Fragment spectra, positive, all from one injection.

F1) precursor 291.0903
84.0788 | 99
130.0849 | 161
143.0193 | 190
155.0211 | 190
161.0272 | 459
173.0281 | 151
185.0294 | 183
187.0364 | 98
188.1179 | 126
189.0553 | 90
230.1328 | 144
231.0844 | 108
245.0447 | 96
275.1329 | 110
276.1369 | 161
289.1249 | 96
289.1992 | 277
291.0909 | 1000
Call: Small ions: 84.0788 C5H10N+. Often a marker: 84.0788 (lysine or pipecolate immonium); isomers are possible. Elutes at 0.6 min.

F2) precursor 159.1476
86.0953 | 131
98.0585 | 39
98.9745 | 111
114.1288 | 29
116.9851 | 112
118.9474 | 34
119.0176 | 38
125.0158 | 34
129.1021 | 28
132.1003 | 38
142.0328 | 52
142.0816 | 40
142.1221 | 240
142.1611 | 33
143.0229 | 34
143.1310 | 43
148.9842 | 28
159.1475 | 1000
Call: Best ion formula, uncertain: C8H19N2O+. Elutes at 0.7 min.

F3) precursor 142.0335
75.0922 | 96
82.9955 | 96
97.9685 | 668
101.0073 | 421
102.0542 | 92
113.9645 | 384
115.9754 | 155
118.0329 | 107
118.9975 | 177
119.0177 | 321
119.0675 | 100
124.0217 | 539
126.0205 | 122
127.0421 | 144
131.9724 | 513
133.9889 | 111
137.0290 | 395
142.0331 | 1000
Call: Precursor loses H2O to 124.0217. Elutes at 0.8 min.

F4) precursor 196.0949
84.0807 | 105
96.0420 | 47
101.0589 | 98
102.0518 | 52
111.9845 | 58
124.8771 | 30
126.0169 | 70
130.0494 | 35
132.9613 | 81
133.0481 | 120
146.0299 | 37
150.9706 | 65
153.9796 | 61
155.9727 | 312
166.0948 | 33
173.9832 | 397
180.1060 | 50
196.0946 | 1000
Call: Composition C10H14NO3+; not identified further. A better scan would help confirm this. Elutes at 0.8 min.

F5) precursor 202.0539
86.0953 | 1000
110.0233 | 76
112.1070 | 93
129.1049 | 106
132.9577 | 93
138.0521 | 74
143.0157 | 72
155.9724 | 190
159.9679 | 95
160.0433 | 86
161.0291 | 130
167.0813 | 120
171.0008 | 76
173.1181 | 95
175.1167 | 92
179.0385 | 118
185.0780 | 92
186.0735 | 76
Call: Small ions: 110.0233 C5H4NO2+. Elutes at 0.8 min.

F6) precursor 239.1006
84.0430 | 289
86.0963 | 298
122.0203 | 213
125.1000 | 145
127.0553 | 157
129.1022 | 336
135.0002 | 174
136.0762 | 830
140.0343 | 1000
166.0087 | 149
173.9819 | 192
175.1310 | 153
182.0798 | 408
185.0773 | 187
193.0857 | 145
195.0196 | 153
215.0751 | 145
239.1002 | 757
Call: Composition C11H15N2O4+; not identified further. A better scan would help confirm this. Elutes at 0.9 min.

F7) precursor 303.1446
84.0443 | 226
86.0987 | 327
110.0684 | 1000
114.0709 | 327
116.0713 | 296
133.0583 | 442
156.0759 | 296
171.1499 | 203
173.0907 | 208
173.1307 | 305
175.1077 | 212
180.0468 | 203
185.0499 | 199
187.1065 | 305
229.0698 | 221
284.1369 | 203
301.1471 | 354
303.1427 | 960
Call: Small ions: 116.0713 C5H10NO2+, 84.0443 C4H6NO+. Often a marker: 84.0443 (glutamate or glutamine fragment); isomers are possible. Elutes at 0.9 min.

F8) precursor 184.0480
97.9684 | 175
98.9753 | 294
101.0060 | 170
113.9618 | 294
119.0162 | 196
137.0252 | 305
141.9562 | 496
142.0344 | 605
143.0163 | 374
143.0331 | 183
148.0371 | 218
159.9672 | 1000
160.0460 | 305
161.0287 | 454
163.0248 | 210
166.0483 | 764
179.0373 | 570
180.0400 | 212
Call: Unassigned. Elutes at 1.0 min.

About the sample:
Organism: Mus musculus
Instrument: maXis
Preparation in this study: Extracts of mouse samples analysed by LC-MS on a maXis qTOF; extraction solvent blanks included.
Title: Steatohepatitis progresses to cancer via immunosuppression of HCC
